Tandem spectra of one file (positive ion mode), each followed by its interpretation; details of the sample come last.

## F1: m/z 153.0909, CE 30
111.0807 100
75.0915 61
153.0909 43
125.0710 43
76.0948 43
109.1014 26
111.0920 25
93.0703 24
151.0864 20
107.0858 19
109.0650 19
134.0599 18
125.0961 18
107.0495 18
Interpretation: Composition C9H13O2+; not identified further. It comes off at 942 s.

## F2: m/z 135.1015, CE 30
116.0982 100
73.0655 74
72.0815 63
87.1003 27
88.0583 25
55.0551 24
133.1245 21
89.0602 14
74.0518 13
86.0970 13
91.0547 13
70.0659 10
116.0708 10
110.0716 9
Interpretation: Losses from the precursor: C2H6O to 89.0602. By mass alone: 89.0602 C4H9O2+, 86.0970 C5H12N+, 73.0655 C4H9O+, 72.0815 C4H10N+, 70.0659 C4H8N+. No confident formula. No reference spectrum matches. It comes off at 940 s.

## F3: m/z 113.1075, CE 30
113.1075 100 C6H13N2+ (precursor)
95.0608 86
70.0658 74 C4H8N+ loss of C2H5N
96.0811 54 C6H10N+ loss of NH3
111.0918 48
72.0815 48 C4H10N+ loss of C2H3N
72.0451 37
55.0551 16 C4H7+ loss of C2H6N2
68.0502 15 C4H6N+ loss of C2H7N
111.0807 11
69.0706 10 C5H9+ loss of CH4N2
60.0452 10
97.0651 10
58.0660 9 C3H8N+ loss of C3H5N
Interpretation: Composition C6H13N2+; not identified further. May be an in-source fragment. It comes off at 943 s.

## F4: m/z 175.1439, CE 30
72.0815 100 C4H10N+
158.1175 31 C8H16NO2+ loss of NH3
157.0971 20
100.1124 18 C6H14N+ loss of C2H5NO2
84.0814 17 C5H10N+ loss of C3H9NO2
160.0967 16
175.1437 16 C8H19N2O2+ (precursor)
129.1024 15 C6H13N2O+ loss of C2H6O
86.0969 14 C5H12N+ loss of C3H7NO2
100.0760 11 C5H10NO+ loss of C3H9NO
158.0814 11
149.0233 9
130.0863 8 C6H12NO2+ loss of C2H7N
70.0658 7 C4H8N+
Interpretation: Tentative composition C8H19N2O2+. This spectrum alone may not be enough to confirm it. It comes off at 920 s.

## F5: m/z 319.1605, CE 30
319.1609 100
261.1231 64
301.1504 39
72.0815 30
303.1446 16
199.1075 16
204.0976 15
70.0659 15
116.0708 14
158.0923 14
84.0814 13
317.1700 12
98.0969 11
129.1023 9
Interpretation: Losses from the precursor: H2O to 301.1504. By mass alone: 158.0923 C6H12N3O2+, 116.0708 C5H10NO2+, 98.0969 C6H12N+, 84.0814 C5H10N+, 72.0815 C4H10N+, 70.0659 C4H8N+. No confident formula. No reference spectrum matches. It comes off at 925 s.

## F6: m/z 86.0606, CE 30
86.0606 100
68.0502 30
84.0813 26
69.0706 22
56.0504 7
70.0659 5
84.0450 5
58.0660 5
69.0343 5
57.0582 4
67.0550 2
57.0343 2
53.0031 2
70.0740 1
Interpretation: Losses from the precursor: H2O to 68.0502. By mass alone: 84.0450 C4H6NO+, 70.0659 C4H8N+, 69.0343 C4H5O+, 68.0502 C4H6N+, 58.0660 C3H8N+, 57.0343 C3H5O+, 56.0504 C3H6N+. No confident formula. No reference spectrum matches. The spectrum may be mixed. It comes off at 932 s.

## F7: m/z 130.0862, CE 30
114.0915 100
84.0449 37 C4H6NO+ loss of C2H6O
72.0815 35 C4H10N+ loss of C2H2O2
86.0969 23 C5H12N+ loss of CO2
84.0813 13 C5H10N+ loss of CH2O2
72.0451 12 C3H6NO+ loss of C3H6O
130.0862 9 C6H12NO2+ (precursor)
112.1123 7
82.0657 4 C5H8N+ loss of CH4O2
60.0564 4
128.0705 3
Interpretation: C6H12NO2+; most likely C6H11NO2 as [M+H]+. No structure assigned. The spectrum may be mixed. It comes off at 945 s.

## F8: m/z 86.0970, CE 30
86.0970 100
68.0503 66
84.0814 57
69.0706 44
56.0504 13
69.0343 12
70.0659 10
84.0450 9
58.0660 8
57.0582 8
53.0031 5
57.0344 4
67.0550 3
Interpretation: C5H12N+; most likely C5H11N as [M+H]+. No structure assigned. It comes off at 936 s.

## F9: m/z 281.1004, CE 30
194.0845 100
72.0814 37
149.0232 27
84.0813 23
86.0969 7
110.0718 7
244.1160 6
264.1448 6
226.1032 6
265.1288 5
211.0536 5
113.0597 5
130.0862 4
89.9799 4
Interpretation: Tentative composition C10H18KN4O3+. This ion alone may not settle the call. Some main peaks are unassigned, so the spectrum may be mixed. It comes off at 946 s.

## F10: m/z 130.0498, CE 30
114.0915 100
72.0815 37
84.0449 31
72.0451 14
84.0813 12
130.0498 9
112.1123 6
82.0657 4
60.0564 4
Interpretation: Tentative composition C5H8NO3+. Some main peaks are unassigned, so the spectrum may be mixed. It comes off at 943 s.

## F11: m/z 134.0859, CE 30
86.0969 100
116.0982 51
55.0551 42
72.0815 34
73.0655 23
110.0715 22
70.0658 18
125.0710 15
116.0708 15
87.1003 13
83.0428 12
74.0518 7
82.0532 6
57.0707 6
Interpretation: By mass alone: 86.0969 C5H12N+, 57.0707 C4H9+. No confident formula. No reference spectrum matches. The spectrum may be mixed. It comes off at 921 s.

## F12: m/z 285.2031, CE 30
285.2030 100 C12H25N6O2+ (precursor)
72.0815 27 C4H10N+
209.1281 22
268.1765 22 C12H22N5O2+ loss of NH3
269.1607 21
84.0814 20 C5H10N+
212.0949 17
213.0692 14
239.1387 11 C10H17N5O2+•
251.1502 10
213.1226 9 C8H15N5O2+•
129.1022 9 C6H13N2O+
216.0799 8
252.1340 7
Interpretation: Tentative composition C12H25N6O2+. This spectrum alone may not be enough to confirm it. It comes off at 922 s.
Candidates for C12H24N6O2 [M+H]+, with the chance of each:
N=C(N)NCCCCNC(=O)C1CCCN1C(=O)CN (in silico) (16%)
not listed (84%)

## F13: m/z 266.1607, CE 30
110.0715 100 C5H8N3+
249.1342 71 C12H17N4O2+ loss of NH3
129.1022 52 C6H13N2O+
266.1606 52 C12H20N5O2+ (precursor)
248.1502 14 C12H18N5O+ loss of H2O
84.0813 13 C5H10N+
250.1379 9
221.1394 8
231.1237 8 C12H15N4O+ loss of H2O + NH3
138.0660 6 C6H8N3O+
111.0748 5
130.1055 4
176.1180 3
Interpretation: C12H20N5O2+; most likely C12H19N5O2 as [M+H]+. No structure assigned. It comes off at 921 s.
Candidates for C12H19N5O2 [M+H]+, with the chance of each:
NCCCCC1NC(=O)C(Cc2cnc[nH]2)NC1=O (in silico) (15%)
not listed (85%)

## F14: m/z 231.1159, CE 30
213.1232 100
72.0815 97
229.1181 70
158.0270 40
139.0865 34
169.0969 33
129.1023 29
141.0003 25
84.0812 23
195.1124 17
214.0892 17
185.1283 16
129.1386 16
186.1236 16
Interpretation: Tentative composition C10H17N2O4+. What was isolated is the M+2 isotope of that ion. It comes off at 942 s.

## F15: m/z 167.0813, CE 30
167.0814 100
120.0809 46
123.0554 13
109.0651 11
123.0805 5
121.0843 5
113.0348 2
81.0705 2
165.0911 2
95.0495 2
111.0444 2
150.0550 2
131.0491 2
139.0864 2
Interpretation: Composition C8H11N2O2+; not identified further. It comes off at 941 s.

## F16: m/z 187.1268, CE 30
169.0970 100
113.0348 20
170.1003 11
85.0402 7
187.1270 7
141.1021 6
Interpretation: Composition C8H16N3O2+; not identified further. What was isolated is the M+1 isotope of that ion. It comes off at 926 s.

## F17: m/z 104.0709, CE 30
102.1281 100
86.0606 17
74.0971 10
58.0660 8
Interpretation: Tentative composition C4H10NO2+. Some main peaks are unassigned, so the spectrum may be mixed. It comes off at 935 s.

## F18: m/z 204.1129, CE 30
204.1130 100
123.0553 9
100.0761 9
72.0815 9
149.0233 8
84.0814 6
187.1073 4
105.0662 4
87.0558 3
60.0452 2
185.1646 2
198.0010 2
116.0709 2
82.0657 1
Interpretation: By mass alone: 100.0761 C5H10NO+, 87.0558 C3H7N2O+, 84.0814 C5H10N+, 82.0657 C5H8N+, 72.0815 C4H10N+, 60.0452 C2H6NO+. Ranked ion formulas (unconfirmed): C11H14N3O+, score 0.45. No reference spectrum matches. It comes off at 935 s.

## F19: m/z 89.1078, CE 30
72.0815 100 C4H10N+ loss of NH3
55.0551 8
73.0655 5
73.0848 5
Interpretation: C4H13N2+; most likely C4H12N2 as [M+H]+. No structure assigned. It comes off at 926 s.
Candidates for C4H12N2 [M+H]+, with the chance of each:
Putrescine, NCCCCN (16%)
1,1-Dimethylethylenediamine, CN(C)CCN (5%)
N-Ethylethylenediamine, CCNCCN (3%)
not listed (76%)

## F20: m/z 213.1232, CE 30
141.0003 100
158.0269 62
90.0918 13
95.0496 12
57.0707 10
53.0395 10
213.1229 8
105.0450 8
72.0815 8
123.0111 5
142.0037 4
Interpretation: Composition C10H17N2O3+; not identified further. This ion alone may not settle the call. The spectrum may be mixed. It comes off at 921 s.

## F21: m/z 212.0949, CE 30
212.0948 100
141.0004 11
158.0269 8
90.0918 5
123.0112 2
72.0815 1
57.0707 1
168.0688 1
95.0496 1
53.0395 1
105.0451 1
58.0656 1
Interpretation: Tentative composition C7H18NO4S+. It comes off at 938 s.

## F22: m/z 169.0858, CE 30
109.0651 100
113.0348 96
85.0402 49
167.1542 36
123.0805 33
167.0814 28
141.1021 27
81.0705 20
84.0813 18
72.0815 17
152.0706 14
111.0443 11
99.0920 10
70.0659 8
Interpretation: Losses from the precursor: CH2O2 to 123.0805, C2H4O2 to 109.0651. By mass alone: 113.0348 C4H5N2O2+, 99.0920 C5H11N2+, 81.0705 C6H9+. No confident formula. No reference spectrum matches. The spectrum may be mixed. It comes off at 922 s.

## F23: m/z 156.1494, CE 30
141.0003 100
85.0765 96 C4H9N2+ loss of C4H9N
72.0815 86 C4H10N+ loss of C4H8N2
156.1494 79 C8H18N3+ (precursor)
140.1068 75
113.1075 73 C6H13N2+ loss of C2H5N
95.0495 56
53.0395 47 C4H5+
105.0450 35
96.0811 22 C6H10N+ loss of C2H8N2
110.0715 17
89.1078 16 C4H13N2+ loss of C4H5N
70.0659 15 C4H8N+ loss of C4H10N2
84.0813 11 C5H10N+ loss of C3H8N2
Interpretation: Tentative composition C8H18N3+. It comes off at 946 s.

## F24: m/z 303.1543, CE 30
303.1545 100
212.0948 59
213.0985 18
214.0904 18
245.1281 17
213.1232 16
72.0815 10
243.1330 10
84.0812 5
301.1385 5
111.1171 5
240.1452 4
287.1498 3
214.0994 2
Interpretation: Losses from the precursor: C2H4O2 to 243.1330. By mass alone: 111.1171 C8H15+, 84.0812 C5H10N+, 72.0815 C4H10N+. No confident formula. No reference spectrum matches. It comes off at 938 s.

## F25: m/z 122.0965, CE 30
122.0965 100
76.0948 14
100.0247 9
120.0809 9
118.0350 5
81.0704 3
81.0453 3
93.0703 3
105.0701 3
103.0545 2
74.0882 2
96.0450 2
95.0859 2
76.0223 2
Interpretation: Tentative composition C8H12N+. This ion alone may not settle the call. It comes off at 933 s.

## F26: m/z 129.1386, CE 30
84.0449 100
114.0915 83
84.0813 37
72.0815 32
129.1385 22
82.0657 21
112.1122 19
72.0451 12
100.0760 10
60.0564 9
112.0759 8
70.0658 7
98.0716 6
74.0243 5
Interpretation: C7H17N2+; most likely C7H16N2 as [M+H]+. No structure assigned. Some main peaks are unassigned, so the spectrum may be mixed. It comes off at 944 s.

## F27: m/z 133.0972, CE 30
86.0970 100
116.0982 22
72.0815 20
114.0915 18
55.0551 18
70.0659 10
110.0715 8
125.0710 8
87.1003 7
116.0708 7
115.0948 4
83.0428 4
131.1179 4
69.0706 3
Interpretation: Composition C5H13N2O2+; not identified further. The spectrum may be mixed. It comes off at 924 s.

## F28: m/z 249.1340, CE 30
249.1342 100 C12H17N4O2+ (precursor)
72.0815 22 C4H10N+
110.0715 19 C5H8N3+
221.1395 13
230.1581 10
176.1180 10 C10H14N3+ loss of C2H3NO2
166.0609 9 C7H8N3O2+ loss of C5H9N
84.0813 8 C5H10N+
159.0844 6
241.9873 6
247.1848 6
244.1140 6
73.0848 5
158.0811 5
Interpretation: Tentatively Histidylproline diketopiperazine, O=C1NC(Cc2cnc[nH]2)C(=O)N2CCCCC12 or a related isomer (C12H16N4O2, [M+H]+). It comes off at 925 s.
Candidates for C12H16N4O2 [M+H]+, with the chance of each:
Histidylproline diketopiperazine, O=C1NC(Cc2cnc[nH]2)C(=O)N2CCCCC12 (41%)
not listed (59%)

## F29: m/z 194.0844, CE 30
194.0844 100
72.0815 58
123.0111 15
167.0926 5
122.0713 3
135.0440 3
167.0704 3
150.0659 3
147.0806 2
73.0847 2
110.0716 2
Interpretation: By mass alone: 72.0815 C4H10N+. No confident formula. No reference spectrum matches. It comes off at 923 s.

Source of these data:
Species: Mus musculus gut microbiota
Mass spectrometer: Thermo Q Exactive Orbitrap
Sample metadata: material: culture medium of fecal microbiota; method: HILIC positive mode; dose: 4 g/L; treatment: 13C-cellulose; time: 24 h; matrix: Media
Title: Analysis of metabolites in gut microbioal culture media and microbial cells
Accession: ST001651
